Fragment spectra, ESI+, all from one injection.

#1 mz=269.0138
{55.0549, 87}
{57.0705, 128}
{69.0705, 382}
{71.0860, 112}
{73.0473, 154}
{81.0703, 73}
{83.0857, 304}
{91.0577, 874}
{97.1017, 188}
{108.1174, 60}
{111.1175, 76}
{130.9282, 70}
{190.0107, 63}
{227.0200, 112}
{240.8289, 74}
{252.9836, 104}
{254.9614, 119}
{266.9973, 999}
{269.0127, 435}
Small ions: 57.0705 C4H9+, 55.0549 C4H7+. No formula scored well. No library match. RT 1.3 min.

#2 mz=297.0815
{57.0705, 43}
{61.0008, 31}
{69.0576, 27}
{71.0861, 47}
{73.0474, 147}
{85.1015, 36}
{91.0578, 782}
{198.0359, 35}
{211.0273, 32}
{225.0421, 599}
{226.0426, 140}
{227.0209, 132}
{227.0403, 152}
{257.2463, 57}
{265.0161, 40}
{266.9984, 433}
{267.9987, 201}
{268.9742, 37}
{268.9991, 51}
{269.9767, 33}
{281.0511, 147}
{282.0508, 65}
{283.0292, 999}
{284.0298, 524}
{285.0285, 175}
Reads as siloxane background ion. Estimated probability 0.95. RT 1.3 min.

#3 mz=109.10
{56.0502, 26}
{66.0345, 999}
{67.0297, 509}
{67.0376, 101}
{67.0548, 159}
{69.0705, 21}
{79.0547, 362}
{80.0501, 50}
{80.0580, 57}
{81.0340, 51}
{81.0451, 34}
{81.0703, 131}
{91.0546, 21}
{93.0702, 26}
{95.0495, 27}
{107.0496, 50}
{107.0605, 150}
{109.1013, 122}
Small ions: 81.0703 C6H9+, 79.0547 C6H7+, 67.0548 C5H7+. No formula scored well. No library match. RT 1.4 min.

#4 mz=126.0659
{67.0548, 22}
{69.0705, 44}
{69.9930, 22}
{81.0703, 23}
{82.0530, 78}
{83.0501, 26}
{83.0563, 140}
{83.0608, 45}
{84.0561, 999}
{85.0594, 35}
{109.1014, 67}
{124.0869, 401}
Small ions: 84.0561 C3H6N3+. No formula scored well. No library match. RT 1.4 min.

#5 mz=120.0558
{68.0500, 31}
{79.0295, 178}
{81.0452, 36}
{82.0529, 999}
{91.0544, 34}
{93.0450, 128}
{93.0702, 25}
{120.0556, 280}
Small ions: 93.0450 C5H5N2+, 79.0295 C4H3N2+. No formula scored well. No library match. RT 1.5 min.

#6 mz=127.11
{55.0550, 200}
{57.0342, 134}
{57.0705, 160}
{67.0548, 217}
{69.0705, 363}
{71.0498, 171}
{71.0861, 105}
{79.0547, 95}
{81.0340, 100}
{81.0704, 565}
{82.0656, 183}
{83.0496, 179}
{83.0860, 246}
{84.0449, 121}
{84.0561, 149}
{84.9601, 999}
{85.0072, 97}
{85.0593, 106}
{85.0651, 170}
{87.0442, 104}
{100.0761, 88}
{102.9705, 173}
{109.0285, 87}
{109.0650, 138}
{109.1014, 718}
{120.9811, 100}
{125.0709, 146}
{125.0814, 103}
Small ions: 109.1014 C8H13+, 84.0561 C3H6N3+, 83.0860 C6H11+, 82.0656 C5H8N+, 81.0704 C6H9+, 71.0861 C5H11+, 69.0705 C5H9+, 67.0548 C5H7+, 57.0705 C4H9+, 55.0550 C4H7+. No formula scored well. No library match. RT 1.6 min.

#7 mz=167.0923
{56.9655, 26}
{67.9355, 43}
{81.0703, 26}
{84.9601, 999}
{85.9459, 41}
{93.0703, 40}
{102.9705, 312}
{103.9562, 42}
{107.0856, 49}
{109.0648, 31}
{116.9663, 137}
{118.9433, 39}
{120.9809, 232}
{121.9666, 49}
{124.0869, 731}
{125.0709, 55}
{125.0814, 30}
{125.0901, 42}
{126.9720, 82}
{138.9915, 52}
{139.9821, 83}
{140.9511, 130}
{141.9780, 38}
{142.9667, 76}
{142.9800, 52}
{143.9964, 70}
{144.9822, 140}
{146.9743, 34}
Small ions: 125.0709 C6H9N2O+, 124.0869 C6H10N3+. No formula scored well. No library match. RT 1.6 min.

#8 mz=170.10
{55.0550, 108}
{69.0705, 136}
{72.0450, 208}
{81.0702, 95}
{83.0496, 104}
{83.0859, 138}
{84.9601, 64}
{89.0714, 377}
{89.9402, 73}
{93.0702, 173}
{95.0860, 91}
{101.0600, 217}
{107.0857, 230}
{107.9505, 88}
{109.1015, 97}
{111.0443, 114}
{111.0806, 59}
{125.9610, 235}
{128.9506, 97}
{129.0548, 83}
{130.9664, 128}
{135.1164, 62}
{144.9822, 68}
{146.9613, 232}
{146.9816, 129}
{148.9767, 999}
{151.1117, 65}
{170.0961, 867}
Small ions: 109.1015 C8H13+, 107.0857 C8H11+, 95.0860 C7H11+, 93.0702 C7H9+, 89.0714 C3H9N2O+, 83.0859 C6H11+, 81.0702 C6H9+, 69.0705 C5H9+, 55.0550 C4H7+. No formula scored well. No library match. RT 1.6 min.

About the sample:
Sample origin: Streptomyces griseoflavus
MS platform: Q Exactive
Preparation in this study: LC-purified hormaomycin analysed on a Q Exactive mass spectrometer.
Method: Q Exactive
Strain: W384
Material: hormaomycin (LC purified)
Run type: standard
Project: hormaomycin (Streptomyces griseoflavus W384)
MassIVE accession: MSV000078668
